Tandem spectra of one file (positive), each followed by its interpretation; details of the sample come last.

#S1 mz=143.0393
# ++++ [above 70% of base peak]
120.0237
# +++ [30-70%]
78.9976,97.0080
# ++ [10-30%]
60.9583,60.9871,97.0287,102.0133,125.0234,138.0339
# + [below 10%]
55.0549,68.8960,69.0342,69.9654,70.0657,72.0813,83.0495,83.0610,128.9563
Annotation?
Small ions: 83.0610 C4H7N2+, 70.0657 C4H8N+, 69.0342 C4H5O+, 55.0549 C4H7+. Retention 443 s.

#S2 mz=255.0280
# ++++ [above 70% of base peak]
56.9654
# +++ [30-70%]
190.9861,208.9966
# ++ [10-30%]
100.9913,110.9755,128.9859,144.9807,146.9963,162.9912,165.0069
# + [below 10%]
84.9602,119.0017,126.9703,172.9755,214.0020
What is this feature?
Probably not a sample metabolite as such: calcium adduct ion, CaC8H11N2O5+. (p = 0.84). Retention 446 s.

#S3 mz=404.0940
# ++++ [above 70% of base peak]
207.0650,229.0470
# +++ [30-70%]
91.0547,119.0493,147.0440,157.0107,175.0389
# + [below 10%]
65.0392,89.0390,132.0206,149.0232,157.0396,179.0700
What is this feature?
Ion formula probably C17H19NNaO9+. (p = 0.70). Retention 449 s.
Peak formulas, by exact mass: 229.0470: C11H10NaO4+ loss of C6H9NO5; 207.0650: C11H11O4+ loss of C6H8NNaO5; 175.0389: C10H7O3+; 157.0107: C4H6NaO5+; 147.0440: C9H7O2+; 119.0493: C8H7O+; 91.0547: C7H7+; 65.0392: C5H5+

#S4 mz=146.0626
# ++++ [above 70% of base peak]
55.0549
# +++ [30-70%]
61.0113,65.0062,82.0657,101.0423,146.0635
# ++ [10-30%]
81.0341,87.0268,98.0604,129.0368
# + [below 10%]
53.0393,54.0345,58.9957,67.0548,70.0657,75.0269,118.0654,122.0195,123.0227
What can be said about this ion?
Likely formula C6H11NOS ([M+H]+, ion C6H12NOS+). (p = 0.85). Retention 444 s.
Peak formulas, by exact mass: 146.0635: C6H12NOS+ precursor; 129.0368: C6H9OS+ loss of NH3; 101.0423: C5H9S+ loss of CH3NO; 98.0604: C5H8NO+ loss of CH4S; 87.0268: C4H7S+ loss of C2H5NO; 82.0657: C5H8N+ loss of CH4OS; 81.0341: C5H5O+ loss of CH7NS; 75.0269: C3H7S+ loss of C3H5NO; 70.0657: C4H8N+ loss of C2H4OS; 65.0062: CH5OS+ loss of C5H7N; 61.0113: C2H5S+ loss of C4H7NO; 58.9957: C2H3S+ loss of C4H9NO; 55.0549: C4H7+ loss of C2H5NOS; 54.0345: C3H4N+ loss of C3H8OS; 53.0393: C4H5+ loss of C2H7NOS

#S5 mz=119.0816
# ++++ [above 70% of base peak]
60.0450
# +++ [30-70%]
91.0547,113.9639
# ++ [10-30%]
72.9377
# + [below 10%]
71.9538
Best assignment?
Ion formula probably C4H11N2O2+. (p = 0.60). Retention 445 s.
Peak formulas, by exact mass: 60.0450: C2H6NO+ loss of C2H5NO

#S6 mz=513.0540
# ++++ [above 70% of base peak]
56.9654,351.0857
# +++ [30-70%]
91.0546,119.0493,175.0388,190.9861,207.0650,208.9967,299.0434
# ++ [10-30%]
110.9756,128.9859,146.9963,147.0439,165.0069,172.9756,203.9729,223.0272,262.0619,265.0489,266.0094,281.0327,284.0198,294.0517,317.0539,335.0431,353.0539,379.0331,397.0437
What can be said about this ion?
Probably not a sample metabolite as such: calcium adduct ion, CaC18H18N4O10Na+. (p = 0.69). Retention 448 s.

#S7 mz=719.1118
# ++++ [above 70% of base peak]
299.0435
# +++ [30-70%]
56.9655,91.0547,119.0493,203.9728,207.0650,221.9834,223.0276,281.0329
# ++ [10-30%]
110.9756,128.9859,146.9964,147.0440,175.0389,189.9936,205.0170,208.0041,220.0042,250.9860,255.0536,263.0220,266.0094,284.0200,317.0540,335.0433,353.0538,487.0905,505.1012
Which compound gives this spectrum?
Small ions: 91.0547 C7H7+. Possible markers: 91.0547 (benzyl or tropylium). Retention 448 s.

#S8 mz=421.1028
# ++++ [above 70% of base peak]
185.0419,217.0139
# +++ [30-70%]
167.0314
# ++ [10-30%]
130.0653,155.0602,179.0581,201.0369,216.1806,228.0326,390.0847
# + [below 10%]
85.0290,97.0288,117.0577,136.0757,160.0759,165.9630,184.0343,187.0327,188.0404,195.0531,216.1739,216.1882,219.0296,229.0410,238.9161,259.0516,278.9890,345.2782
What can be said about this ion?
Likely formula C17H22N2O7S ([M+Na]+, ion C17H22N2NaO7S+). (p = 0.80). Retention 440 s.
Possible structures for C17H22N2O7S [M+Na]+ (probability): COn1cc(CC(=NO)SC2OC(CO)C(O)C(O)C2O)c2ccccc21 (in silico): 0.20; something else: 0.80
Peak formulas, by exact mass: 259.0516: C11H12N2NaO2S+ loss of C6H10O5; 228.0326: C9H10NO4S+ loss of C8H12NNaO3; 195.0531: C10H8N2NaO+; 179.0581: C10H8N2Na+; 167.0314: C6H8NaO4+; 160.0759: C10H10NO+; 155.0602: C10H7N2+; 136.0757: C8H10NO+; 130.0653: C9H8N+; 97.0288: C5H5O2+; 85.0290: C4H5O2+

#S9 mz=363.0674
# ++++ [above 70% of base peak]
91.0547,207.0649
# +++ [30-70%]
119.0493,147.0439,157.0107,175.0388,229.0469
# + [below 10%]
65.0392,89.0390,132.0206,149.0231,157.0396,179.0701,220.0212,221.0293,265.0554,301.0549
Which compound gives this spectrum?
[M+Na]+ of C15H16O9, probably Sinapoyl malate, COc1cc(C=CC(=O)OC(CC(=O)O)C(=O)O)cc(OC)c1O. Class: Cinnamic acids and derivatives. (p = 0.71). Retention 446 s.
Possible structures for C15H16O9 [M+Na]+ (probability): Sinapoyl malate, COc1cc(C=CC(=O)OC(CC(=O)O)C(=O)O)cc(OC)c1O: 0.71; something else: 0.29
Peak formulas, by exact mass: 265.0554: C9H13O9+ loss of C6H3Na; 229.0469: C11H10NaO4+ loss of C4H6O5; 207.0649: C11H11O4+ (*C(=O)C=Cc1cc(OC)c(O)c(OC)c1); 175.0388: C10H7O3+ loss of C5H9NaO6; 157.0107: C4H6NaO5+; 149.0231: C8H5O3+; 147.0439: C9H7O2+ coumaroyl acylium; 119.0493: C8H7O+; 91.0547: C7H7+ benzyl/tropylium; 89.0390: C7H5+; 65.0392: C5H5+

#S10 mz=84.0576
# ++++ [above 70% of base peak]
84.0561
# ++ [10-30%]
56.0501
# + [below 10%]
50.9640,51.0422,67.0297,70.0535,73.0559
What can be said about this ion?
Likely formula C3H5N3 ([M+H]+, ion C3H6N3+). Retention 451 s.

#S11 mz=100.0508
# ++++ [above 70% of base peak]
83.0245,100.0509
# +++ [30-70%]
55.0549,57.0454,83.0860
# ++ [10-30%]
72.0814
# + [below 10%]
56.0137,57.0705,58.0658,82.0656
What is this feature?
Ion formula probably C3H6N3O+. (p = 0.80). Retention 440 s.
Peak formulas, by exact mass: 100.0509: C3H6N3O+ precursor; 83.0245: C3H3N2O+ loss of NH3; 57.0454: C2H5N2+ loss of HNCO; 56.0137: C2H2NO+ loss of CH4N2

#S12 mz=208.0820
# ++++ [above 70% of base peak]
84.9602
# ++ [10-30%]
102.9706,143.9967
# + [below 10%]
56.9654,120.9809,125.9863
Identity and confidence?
Ion formula probably C8H18NOS2+. This spectrum alone may not be enough to confirm it. Much of the strong signal is not assigned to this ion. Retention 443 s.

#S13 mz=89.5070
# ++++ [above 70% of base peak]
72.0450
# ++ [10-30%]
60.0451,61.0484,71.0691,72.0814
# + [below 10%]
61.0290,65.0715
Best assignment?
Unassigned. Retention 445 s.

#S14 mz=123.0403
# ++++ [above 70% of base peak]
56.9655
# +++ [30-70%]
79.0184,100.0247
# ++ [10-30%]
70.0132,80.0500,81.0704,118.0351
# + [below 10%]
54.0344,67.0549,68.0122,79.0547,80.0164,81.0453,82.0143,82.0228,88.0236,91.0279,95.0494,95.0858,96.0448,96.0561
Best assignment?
Not annotated. Retention 441 s.

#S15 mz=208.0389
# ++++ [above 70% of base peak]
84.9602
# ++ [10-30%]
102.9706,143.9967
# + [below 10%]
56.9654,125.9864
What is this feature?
Reads as inorganic or metal-containing ion. (p = 0.80). Retention 443 s.

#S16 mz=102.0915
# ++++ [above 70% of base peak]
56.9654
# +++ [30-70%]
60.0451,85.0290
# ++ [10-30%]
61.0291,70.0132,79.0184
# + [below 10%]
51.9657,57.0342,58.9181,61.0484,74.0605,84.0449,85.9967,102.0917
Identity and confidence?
Ion formula probably C5H12NO+. This ion alone may not settle the call. Much of the strong signal is not assigned to this ion. Retention 450 s.

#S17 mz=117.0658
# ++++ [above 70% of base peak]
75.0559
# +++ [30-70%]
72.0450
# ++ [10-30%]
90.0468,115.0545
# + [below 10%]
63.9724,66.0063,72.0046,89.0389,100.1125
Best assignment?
Mass differences fit C2H2O to 75.0559, CH3NO to 72.0450. Small ions: 75.0559 C2H7N2O+, 72.0450 C3H6NO+. Tentative formulas, best first: C4H9N2O2+ (43% of fragment height). Retention 443 s.

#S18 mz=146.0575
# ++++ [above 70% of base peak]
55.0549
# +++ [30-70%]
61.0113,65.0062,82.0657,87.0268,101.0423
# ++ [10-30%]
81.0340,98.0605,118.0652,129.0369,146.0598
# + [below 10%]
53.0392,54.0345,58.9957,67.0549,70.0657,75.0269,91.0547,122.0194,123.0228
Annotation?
Small ions: 98.0605 C5H8NO+, 82.0657 C5H8N+, 81.0340 C5H5O+, 70.0657 C4H8N+, 55.0549 C4H7+, 54.0345 C3H4N+, 53.0392 C4H5+. Retention 443 s.

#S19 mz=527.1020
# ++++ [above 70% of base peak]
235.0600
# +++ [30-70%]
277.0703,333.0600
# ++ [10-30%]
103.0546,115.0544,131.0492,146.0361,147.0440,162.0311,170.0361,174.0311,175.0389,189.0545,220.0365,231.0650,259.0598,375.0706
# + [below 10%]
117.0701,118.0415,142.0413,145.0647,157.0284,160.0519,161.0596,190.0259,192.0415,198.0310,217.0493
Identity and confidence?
Small ions: 117.0701 C9H9+, 115.0544 C9H7+, 103.0546 C8H7+. Retention 449 s.

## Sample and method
Source: Arabidopsis thaliana
Acquired on: Q Exactive
Sample metadata: method: C18 reverse phase, positive ESI, Q Exactive; extract: methanol-water (1:1); time: 0 h after wounding; setting: ambient light; genotype: sulfotransferase 2a mutant; material: leaves; treatment: wounding
Study: Athaliana WT mutant 0-6h positive mode
MassIVE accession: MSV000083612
